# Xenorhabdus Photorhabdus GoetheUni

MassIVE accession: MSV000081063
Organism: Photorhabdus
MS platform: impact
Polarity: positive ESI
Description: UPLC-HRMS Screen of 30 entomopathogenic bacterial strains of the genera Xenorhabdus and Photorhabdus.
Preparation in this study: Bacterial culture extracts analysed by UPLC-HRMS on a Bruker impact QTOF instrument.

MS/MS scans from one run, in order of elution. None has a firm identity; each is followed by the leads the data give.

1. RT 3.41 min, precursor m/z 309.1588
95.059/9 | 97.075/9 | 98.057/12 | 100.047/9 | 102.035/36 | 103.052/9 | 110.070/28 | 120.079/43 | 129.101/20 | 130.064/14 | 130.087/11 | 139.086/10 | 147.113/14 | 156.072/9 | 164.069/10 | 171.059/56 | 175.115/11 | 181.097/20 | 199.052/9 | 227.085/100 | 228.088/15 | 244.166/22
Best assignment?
Fragments with one fitting formula: 130.087 C6H12NO2+.

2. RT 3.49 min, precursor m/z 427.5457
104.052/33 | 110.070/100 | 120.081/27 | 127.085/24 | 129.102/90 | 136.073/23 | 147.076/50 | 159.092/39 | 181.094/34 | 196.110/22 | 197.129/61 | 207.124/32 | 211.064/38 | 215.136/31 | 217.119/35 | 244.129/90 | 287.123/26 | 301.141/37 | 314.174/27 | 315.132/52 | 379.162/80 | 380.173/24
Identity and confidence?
Fragments with one fitting formula: 129.102 C6H13N2O+.

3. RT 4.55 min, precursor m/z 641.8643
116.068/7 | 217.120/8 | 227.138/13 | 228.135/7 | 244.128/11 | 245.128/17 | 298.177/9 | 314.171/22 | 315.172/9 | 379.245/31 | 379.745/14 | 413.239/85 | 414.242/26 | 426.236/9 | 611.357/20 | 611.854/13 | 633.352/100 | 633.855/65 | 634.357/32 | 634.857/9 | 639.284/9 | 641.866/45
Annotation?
Neutral losses: CH2O to 611.854. Fragments with one fitting formula: 116.068 C5H10NO2+.

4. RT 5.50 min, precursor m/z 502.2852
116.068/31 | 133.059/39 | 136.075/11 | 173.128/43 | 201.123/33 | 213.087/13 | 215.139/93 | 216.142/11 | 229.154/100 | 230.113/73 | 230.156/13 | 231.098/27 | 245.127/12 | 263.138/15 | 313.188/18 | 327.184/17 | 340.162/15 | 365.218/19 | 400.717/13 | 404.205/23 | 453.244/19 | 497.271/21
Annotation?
Fragments with one fitting formula: 116.068 C5H10NO2+.

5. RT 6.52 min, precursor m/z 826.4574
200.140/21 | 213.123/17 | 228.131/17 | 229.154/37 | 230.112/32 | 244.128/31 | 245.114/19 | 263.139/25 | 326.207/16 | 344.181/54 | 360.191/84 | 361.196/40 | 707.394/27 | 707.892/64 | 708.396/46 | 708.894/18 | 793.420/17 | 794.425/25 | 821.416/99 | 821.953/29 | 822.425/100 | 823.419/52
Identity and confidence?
Neutral losses: CH4O to 794.425.

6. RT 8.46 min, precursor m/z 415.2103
107.085/3 | 109.104/2 | 119.084/100 (C9H11+) | 120.086/8 | 133.065/3 | 135.079/12 (C9H11O+) | 149.022/13 (C8H5O3+) | 157.084/3 | 215.198/2 | 267.127/3 | 271.226/22 | 272.226/6 | 281.197/2 | 364.092/2
What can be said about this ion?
Likely formula C24H30O6 ([M+H]+, ion C24H31O6+). Estimated probability 0.82.

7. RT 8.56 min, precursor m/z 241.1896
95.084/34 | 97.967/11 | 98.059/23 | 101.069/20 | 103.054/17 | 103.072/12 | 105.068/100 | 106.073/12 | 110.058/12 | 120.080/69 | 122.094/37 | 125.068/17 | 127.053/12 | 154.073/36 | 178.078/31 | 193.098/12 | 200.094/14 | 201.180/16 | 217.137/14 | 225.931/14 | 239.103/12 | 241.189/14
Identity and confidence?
Ranked ion formulas (unconfirmed): C13H25N2O2+ (score 0.29, explains 63%). Fragments with one fitting formula: 101.069 C4H9N2O+.

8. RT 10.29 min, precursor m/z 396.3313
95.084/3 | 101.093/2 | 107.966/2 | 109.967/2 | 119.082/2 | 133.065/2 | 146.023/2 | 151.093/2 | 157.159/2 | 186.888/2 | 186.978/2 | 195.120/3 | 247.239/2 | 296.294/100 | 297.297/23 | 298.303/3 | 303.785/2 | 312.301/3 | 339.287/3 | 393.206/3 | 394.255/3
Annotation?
Unassigned.
